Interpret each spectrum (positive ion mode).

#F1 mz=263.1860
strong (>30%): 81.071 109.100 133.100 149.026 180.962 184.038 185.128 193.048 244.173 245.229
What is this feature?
Best ion formula, uncertain: C13H27O5+. A better scan would help confirm this. Retention time: 5.8 min.

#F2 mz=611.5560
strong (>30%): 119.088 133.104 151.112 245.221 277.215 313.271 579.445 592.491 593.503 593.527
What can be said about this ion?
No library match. Formula: undetermined. Small ions: 151.112 C10H15O+. Retention time: 5.9 min.

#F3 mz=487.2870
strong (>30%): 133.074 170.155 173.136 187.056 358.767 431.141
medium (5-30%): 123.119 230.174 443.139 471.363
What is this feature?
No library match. Formula: undetermined. Small ions: 170.155 C10H20NO+. Retention time: 5.8 min.

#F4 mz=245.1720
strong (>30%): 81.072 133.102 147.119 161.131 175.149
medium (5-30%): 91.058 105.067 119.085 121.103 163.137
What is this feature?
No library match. Formula: undetermined. Retention time: 5.7 min.

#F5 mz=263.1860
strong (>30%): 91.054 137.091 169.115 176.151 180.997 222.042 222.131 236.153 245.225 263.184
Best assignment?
Best ion formula, uncertain: C13H27O5+. A better scan would help confirm this. Retention time: 5.8 min.

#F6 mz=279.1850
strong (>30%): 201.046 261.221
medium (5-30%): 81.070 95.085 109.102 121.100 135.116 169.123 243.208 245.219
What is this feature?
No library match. Formula: undetermined. Neutral losses: HCl to 243.208. Small ions: 109.102 C8H13+, 95.085 C7H11+, 81.070 C6H9+. Retention time: 5.9 min.

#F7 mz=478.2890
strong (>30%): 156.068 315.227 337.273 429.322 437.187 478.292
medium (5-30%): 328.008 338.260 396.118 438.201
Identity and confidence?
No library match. Formula: undetermined. Retention time: 5.7 min.

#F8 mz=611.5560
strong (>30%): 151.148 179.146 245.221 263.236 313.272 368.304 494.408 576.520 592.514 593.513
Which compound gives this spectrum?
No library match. Formula: undetermined. Neutral losses: H2O + NH3 to 576.520. Small ions: 151.148 C11H19+. Retention time: 5.9 min.

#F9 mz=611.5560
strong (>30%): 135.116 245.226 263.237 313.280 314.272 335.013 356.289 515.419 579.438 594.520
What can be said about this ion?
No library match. Formula: undetermined. Retention time: 5.8 min.

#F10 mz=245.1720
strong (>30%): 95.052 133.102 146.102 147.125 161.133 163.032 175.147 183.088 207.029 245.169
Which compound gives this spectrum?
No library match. Formula: undetermined. Small ions: 147.125 C5H15N4O+. Retention time: 5.7 min.

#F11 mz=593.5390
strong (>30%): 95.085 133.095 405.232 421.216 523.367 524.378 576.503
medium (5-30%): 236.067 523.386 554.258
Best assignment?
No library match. Formula: undetermined. Small ions: 95.085 C7H11+. Retention time: 5.9 min.

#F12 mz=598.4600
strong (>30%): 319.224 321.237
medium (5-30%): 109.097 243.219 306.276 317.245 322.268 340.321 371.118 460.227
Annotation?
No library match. Formula: undetermined. Retention time: 5.8 min.

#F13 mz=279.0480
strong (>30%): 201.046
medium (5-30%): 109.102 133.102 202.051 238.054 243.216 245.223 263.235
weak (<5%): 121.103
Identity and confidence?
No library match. Formula: undetermined. Retention time: 5.8 min.

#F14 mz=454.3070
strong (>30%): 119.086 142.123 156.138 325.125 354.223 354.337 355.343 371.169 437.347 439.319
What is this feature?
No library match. Formula: undetermined. Small ions: 142.123 C8H16NO+, 119.086 C9H11+. Retention time: 5.8 min.

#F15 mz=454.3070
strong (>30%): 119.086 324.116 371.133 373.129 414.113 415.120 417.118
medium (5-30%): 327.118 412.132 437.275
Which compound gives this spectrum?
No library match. Formula: undetermined. Small ions: 119.086 C9H11+. Retention time: 5.8 min.

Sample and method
Species: Lecanicillium psalliotae
MS platform: Xevo TQ MS
Medium: brown rice
Strain: H35
Data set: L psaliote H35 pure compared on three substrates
